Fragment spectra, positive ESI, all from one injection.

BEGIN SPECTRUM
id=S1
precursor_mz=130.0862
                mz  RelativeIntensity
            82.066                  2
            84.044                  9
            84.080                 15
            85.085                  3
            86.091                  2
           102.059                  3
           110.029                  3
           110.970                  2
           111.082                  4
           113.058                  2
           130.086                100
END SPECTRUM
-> Likely formula C6H11NO2 ([M+H]+, ion C6H12NO2+). Class: Carboxylic acids and derivatives. A better scan would help confirm this. Elutes at 18 s.
Candidates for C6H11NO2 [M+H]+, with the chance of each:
Pipecolic acid, O=C(O)C1CCCCN1, p=0.16
2-imino-3-methylpentanoic acid, CCC(C)C(=N)C(=O)O, p=0.03
2-iminohexanoic acid, CCCCC(=N)C(=O)O, p=0.03
none of these, p=0.78
Peaks:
82.066 C5H8N+ (CH4O2 lost)
84.044 C4H6NO+ (C2H6O lost)
84.080 C5H10N+ (CH2O2 lost)
113.058 C6H9O2+ (NH3 lost)
130.086 precursor

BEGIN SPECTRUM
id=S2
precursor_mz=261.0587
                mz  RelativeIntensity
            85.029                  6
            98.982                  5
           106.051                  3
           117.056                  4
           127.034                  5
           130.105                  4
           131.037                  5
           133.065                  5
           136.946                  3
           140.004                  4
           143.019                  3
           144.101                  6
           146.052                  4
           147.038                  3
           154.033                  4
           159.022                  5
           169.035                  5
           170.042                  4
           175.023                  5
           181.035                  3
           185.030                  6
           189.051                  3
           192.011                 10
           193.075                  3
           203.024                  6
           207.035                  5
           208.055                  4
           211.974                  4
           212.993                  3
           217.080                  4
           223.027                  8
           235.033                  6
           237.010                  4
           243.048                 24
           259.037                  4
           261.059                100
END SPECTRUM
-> Tentative composition C8H14NaO8+. A better scan would help confirm this. Elutes at 21 s.

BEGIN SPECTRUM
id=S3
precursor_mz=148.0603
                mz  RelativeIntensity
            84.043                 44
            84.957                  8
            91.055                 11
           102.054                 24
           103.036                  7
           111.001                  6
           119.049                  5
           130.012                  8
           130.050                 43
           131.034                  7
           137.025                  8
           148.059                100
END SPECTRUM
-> Likely glutamic acid, NC(CCC(=O)O)C(=O)O (C5H9NO4, [M+H]+). Elutes at 26 s.
Candidates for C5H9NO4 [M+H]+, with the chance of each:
glutamic acid, NC(CCC(=O)O)C(=O)O, p=0.83
none of these, p=0.17
Peaks:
84.043 C4H6NO+ (CH2O2 + H2O lost)
102.054 C4H8NO2+ (CH2O2 lost)
130.050 C5H8NO3+ (H2O lost)
131.034 C5H7O4+ (NH3 lost)
148.059 precursor

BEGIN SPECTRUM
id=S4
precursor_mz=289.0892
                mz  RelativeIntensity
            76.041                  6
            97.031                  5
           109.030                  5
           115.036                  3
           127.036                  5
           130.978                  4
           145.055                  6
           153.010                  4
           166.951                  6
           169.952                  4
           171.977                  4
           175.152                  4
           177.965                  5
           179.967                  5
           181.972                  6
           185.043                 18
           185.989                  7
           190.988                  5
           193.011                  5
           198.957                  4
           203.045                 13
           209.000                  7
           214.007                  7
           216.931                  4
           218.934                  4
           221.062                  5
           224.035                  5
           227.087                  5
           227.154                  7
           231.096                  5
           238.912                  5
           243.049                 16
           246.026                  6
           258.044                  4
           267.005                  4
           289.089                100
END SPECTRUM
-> Tentative composition C10H18NaO8+. A better scan would help confirm this. Elutes at 37 s.

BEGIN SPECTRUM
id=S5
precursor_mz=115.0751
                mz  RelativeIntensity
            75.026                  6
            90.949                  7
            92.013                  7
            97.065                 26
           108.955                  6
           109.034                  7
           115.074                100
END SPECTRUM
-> Likely formula C6H10O2 ([M+H]+, ion C6H11O2+). Elutes at 62 s.

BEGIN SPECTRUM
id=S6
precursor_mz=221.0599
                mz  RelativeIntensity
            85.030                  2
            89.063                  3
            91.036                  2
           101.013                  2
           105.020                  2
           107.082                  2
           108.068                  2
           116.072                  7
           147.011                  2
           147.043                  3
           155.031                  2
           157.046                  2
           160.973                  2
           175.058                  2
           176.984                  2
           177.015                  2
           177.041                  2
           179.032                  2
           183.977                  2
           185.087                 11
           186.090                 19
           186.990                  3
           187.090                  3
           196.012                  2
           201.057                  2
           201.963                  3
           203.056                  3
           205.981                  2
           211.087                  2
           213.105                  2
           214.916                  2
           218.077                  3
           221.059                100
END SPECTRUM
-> Ion formula C10H10ClN4+; adduct and structure open. A better scan would help confirm this. Elutes at 79 s.

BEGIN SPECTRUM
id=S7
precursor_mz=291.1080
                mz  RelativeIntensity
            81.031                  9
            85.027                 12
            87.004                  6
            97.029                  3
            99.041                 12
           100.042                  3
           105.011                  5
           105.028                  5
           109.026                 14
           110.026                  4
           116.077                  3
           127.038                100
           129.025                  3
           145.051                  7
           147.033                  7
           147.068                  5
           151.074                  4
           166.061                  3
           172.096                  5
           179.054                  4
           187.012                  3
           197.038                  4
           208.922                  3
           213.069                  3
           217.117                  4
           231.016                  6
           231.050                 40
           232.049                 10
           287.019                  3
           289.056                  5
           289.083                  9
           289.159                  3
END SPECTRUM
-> Tentative composition C12H19O8+. A better scan would help confirm this. Elutes at 83 s.
Peaks:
85.027 C4H5O2+
127.038 C6H7O3+
231.050 C9H11O7+ (C3H8O lost)

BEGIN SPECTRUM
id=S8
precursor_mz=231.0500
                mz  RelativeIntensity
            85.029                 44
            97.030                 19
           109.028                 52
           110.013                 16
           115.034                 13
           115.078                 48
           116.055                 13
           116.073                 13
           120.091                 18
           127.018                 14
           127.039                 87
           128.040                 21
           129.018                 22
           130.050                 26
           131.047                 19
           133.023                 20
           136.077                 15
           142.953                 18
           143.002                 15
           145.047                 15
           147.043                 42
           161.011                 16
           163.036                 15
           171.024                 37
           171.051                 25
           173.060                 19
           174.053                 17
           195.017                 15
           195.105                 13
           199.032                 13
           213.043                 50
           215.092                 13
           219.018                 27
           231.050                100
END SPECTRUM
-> Tentative composition C9H11O7+. A better scan would help confirm this. Elutes at 83 s.

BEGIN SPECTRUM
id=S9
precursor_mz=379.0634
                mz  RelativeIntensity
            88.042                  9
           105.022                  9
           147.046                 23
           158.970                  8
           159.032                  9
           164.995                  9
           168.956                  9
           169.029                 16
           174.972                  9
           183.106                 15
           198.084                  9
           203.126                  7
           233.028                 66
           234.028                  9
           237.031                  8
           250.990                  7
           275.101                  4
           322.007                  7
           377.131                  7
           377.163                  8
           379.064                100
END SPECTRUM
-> Tentative composition C15H16NaO10+. A better scan would help confirm this. Elutes at 86 s.

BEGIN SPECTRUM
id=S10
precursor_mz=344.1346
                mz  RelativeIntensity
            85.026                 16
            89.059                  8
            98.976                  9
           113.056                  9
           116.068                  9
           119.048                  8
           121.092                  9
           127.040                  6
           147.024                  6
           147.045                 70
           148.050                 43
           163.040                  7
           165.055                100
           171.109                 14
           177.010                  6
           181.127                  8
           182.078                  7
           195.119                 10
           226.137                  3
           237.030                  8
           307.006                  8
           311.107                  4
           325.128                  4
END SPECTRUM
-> Likely formula C15H18O8 ([M+NH4]+, ion C15H22NO8+). A better scan would help confirm this. Elutes at 92 s.
Peaks:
89.059 C4H9O2+
119.048 C8H7O+
127.040 C6H7O3+
147.045 C9H7O2+
165.055 C9H9O3+

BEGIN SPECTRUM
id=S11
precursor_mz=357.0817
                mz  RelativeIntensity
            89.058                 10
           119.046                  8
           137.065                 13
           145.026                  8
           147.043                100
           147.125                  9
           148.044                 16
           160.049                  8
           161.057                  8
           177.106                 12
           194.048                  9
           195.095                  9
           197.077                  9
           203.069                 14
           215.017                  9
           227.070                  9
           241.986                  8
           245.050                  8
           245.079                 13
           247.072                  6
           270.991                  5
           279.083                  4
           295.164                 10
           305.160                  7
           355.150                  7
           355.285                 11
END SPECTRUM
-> Likely Coumaroyl + C6H9O8, O=C(C=Cc1ccc(O)cc1)OC(C(=O)O)C(O)C(O)C(O)C(=O)O (C15H16O10, [M+H]+). A better scan would help confirm this. Elutes at 95 s.
Candidates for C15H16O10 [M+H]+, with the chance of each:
Coumaroyl + C6H9O8, O=C(C=Cc1ccc(O)cc1)OC(C(=O)O)C(O)C(O)C(O)C(=O)O, p=0.75
none of these, p=0.25
Peaks:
89.058 C4H9O2+
147.043 C9H7O2+ coumaroyl acylium
203.069 C12H11O3+
215.017 C8H7O7+
227.070 C14H11O3+
245.079 C14H13O4+

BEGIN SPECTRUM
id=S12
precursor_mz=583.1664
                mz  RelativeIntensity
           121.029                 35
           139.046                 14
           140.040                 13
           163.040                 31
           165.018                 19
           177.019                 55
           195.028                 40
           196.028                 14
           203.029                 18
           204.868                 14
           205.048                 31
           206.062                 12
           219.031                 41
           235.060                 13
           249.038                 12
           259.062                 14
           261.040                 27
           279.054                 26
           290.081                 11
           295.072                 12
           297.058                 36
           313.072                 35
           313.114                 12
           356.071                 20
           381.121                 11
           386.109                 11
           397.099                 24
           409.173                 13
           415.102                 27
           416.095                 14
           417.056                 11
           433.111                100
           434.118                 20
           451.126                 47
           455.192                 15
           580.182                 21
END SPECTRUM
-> Tentative composition C26H31O15+. Elutes at 104 s.
Peaks:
121.029 C7H5O2+
163.040 C9H7O3+
165.018 C8H5O4+
177.019 C9H5O4+
195.028 C9H7O5+
205.048 C11H9O4+
235.060 C12H11O5+
249.038 C12H9O6+
261.040 C13H9O6+
279.054 C6H15O12+
297.058 C13H13O8+
313.072 C17H13O6+
313.114 C11H21O10+
397.099 C14H21O13+
415.102 C21H19O9+
433.111 C21H21O10+

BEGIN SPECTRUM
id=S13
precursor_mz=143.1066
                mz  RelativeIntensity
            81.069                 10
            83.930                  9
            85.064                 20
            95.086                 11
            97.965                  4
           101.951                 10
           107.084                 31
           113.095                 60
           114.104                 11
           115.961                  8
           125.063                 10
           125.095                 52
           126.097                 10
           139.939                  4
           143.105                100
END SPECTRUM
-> Likely formula C8H14O2 ([M+H]+, ion C8H15O2+). A better scan would help confirm this. Elutes at 105 s.
Peaks:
81.069 C6H9+ (C2H6O2 lost)
85.064 C5H9O+ (C3H6O lost)
95.086 C7H11+ (CH4O2 lost)
113.095 C7H13O+ (CH2O lost)
125.095 C8H13O+ (H2O lost)
143.105 precursor

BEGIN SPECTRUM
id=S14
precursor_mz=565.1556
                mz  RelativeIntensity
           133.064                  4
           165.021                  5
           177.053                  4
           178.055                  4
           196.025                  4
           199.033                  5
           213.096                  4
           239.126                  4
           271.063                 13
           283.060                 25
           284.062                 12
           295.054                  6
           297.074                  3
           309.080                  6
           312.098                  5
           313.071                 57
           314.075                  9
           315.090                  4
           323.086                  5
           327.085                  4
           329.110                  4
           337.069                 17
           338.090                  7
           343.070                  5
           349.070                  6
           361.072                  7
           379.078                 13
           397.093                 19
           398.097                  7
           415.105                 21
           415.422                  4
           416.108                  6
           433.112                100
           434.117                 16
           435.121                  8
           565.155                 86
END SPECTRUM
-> Tentatively O=c1cc(-c2ccc(O)cc2)oc2c(C3OC(CO)C(O)C(O)C3OC3OC(CO)C(O)C3O)c(O)cc(O)c12 or a related isomer (C26H28O14, [M+H]+). Elutes at 105 s.
Candidates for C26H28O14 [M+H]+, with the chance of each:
Isovitexin 2''-O-arabinoside, O=c1cc(-c2ccc(O)cc2)oc2cc(O)c(C3OC(CO)C(O)C(O)C3OC3OCC(O)C(O)C3O)c(O)c12, p=0.10
O=c1cc(-c2ccc(O)cc2)oc2c(C3OC(CO)C(O)C(O)C3OC3OCC(O)C(O)C3O)c(O)cc(O)c12, p=0.06
O=c1cc(-c2ccc(O)cc2)oc2c(C3OC(CO)C(O)C(O)C3OC3OC(CO)C(O)C3O)c(O)cc(O)c12, p=0.04
none of these, p=0.80
Peaks:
177.053 C10H9O3+
213.096 C7H17O7+
283.060 C16H11O5+
309.080 C11H17O10+
313.071 C17H13O6+
327.085 C18H15O6+
337.069 C19H13O6+
397.093 C21H17O8+
433.112 C21H21O10+
565.155 precursor

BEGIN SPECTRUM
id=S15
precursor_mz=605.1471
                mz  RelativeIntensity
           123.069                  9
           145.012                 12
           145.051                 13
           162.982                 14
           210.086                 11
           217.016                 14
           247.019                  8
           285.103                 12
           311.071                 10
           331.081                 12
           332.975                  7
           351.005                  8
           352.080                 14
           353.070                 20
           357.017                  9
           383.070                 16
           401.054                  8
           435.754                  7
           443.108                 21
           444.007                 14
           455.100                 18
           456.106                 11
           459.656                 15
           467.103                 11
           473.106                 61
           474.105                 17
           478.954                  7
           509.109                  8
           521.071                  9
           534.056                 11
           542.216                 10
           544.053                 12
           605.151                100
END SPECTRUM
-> Tentative composition C26H30NaO15+. Elutes at 106 s.
Peaks:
145.012 C5H5O5+
247.019 C10H8NaO6+
331.081 C17H15O7+
383.070 C18H16NaO8+
509.109 C26H21O11+ (H9NaO4 lost)
605.151 precursor

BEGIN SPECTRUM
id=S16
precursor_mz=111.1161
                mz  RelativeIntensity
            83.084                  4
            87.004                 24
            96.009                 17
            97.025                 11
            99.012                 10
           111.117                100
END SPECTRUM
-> Tentative composition C8H15+. A better scan would help confirm this. Elutes at 110 s.

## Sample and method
Species: Citrus medica
Acquired on: maXis 4G
Study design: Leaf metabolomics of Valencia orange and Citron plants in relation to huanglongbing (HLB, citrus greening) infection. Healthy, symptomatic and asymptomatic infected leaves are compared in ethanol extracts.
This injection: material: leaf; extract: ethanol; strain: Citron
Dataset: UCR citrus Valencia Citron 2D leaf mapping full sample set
